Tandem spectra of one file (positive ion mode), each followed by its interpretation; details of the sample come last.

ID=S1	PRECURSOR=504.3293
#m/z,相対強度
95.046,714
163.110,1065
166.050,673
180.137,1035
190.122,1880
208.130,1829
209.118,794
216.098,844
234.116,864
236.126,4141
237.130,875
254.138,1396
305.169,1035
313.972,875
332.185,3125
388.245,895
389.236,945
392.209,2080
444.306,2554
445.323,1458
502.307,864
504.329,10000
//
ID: Ion formula C27H47NNaO6+; adduct and structure open. This scan alone may not settle the call. Eluted at 8.9 min.

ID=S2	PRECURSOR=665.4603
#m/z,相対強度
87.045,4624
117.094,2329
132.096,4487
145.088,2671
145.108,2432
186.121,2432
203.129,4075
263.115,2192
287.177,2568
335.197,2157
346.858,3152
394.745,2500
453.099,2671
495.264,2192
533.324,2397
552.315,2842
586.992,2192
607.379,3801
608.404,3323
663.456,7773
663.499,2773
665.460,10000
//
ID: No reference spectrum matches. No confident formula. Small ions: 87.045 C4H7O2+. Eluted at 9.8 min.

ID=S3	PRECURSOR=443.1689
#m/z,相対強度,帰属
111.046,933,
115.089,1243,
166.147,1140,
176.116,1019,
181.054,1019,
197.012,967,
198.043,1019,
215.029,1036,
220.801,967,
225.018,916,
229.053,1088,
231.094,1348,
233.077,10000,C11H14NaO4+
237.088,1071,C14H14NaO2+
261.107,1157,
274.064,1140,
281.942,967,
307.127,984,
323.121,1295,
324.989,967,
328.093,1036,C16H17NaO6+•
441.245,1761,
//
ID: Ion formula probably C22H28NaO8+. This scan alone may not settle the call. Eluted at 4.1 min.

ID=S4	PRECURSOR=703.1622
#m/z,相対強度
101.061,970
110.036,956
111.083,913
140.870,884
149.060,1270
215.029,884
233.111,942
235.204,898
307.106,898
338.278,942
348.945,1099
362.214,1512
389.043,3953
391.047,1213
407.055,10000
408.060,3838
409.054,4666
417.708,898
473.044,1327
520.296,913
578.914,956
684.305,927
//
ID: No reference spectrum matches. No confident formula. Small ions: 101.061 C5H9O2+. Eluted at 6.5 min.

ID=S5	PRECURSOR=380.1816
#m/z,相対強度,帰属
105.034,1421,C7H5O+
133.064,1267,C7H7N3+•
139.111,1132,C9H15O+
150.065,2878,
156.139,2341,
161.037,1401,
166.053,1036,C11H6N2+•
177.989,1113,
183.152,1075,
202.084,1017,
217.080,998,
220.757,1017,
225.114,1094,C15H15NO+•
226.048,1421,C10H10O6+•
231.021,1229,
245.060,1132,
248.138,10000,C13H18N3O2+
249.144,4031,
319.109,1113,
331.219,1132,
335.098,1056,
361.039,1017,
//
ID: Ion C18H26N3O6+, likely [M+H]+ of C18H25N3O6; structure open. This scan alone may not settle the call. Eluted at 3.9 min.
Candidates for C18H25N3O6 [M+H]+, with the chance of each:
- CCCCCC(=O)Cc1cnc2ccn(C3OC(CO)C(O)C3O)c(=O)n12: 0.24
- something else: 0.76

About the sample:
Sample origin: Mus musculus
Acquired on: maXis
Study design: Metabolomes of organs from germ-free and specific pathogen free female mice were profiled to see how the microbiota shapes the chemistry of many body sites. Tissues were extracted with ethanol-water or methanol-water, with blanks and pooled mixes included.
Sample metadata: method: extraction ethanol-water (9:1); C18 positive ESI; sex: female; genotype: specific pathogen free; health: healthy; extract: ethanol-water (9:1)
Project: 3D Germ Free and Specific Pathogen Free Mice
